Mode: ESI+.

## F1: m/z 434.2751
[71.0500,21] <C4H7O+>; [72.0533,8]; [82.8785,5]; [85.0293,19] <C4H5O2+>; [86.0326,5]; [129.0548,8] <C6H9O3+>; [191.1425,23] <C13H19O+>; [209.1545,16] <C13H21O2+>; [216.7616,5]; [227.1641,100] <C13H23O3+>; [227.1845,7]; [271.0592,8]; [272.0641,16]; [287.0551,33]; [288.0581,65]; [434.2740,24] <C21H40NO8+ precursor>
Annotation: Likely formula C21H36O8 ([M+NH4]+, ion C21H40NO8+). A better scan would help confirm this. tR 277 s.

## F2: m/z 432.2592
[101.0604,8] <C5H9O2+>; [105.0708,5] <C8H9+>; [107.0863,17] <C8H11+>; [151.0758,8] <C9H11O2+>; [151.1122,8] <C10H15O+>; [188.8135,4]; [189.1282,12] <C13H17O+>; [204.8934,4]; [207.1380,50] <C13H19O2+>; [214.9441,5]; [225.1485,100] <C13H21O3+>; [305.3770,5]; [349.7284,4]
Annotation: Tentative composition C21H38NO8+. tR 269 s.

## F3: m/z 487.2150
[333.0789,14] <C11H18NaO10+ loss of C10H18O>; [335.0948,15] <C11H20NaO10+ loss of C10H16O>; [355.1733,1] <C16H28NaO7+ loss of C5H8O4>; [487.2148,100] <C21H36NaO11+ precursor>
Annotation: [M+Na]+ of C21H36O11; a weak lead is C=CC(C)(CCC=C(C)CO)OC1OC(COC2OCC(O)C(O)C2O)C(O)C(O)C1O or something close to it. Class: Fatty Acyls. tR 279 s.
Possible structures for C21H36O11 [M+Na]+ (probability): C=CC(C)(CCC=C(C)CO)OC1OC(COC2OCC(O)C(O)C2O)C(O)C(O)C1O: 0.17 | other: 0.83

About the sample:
Source: Adansonia grandidieri
Mass spectrometer: Orbitrap Fusion
Setting: botanical garden, adult live plants
Material: leaf
Project: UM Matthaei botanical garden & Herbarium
Tags: Plant peptides
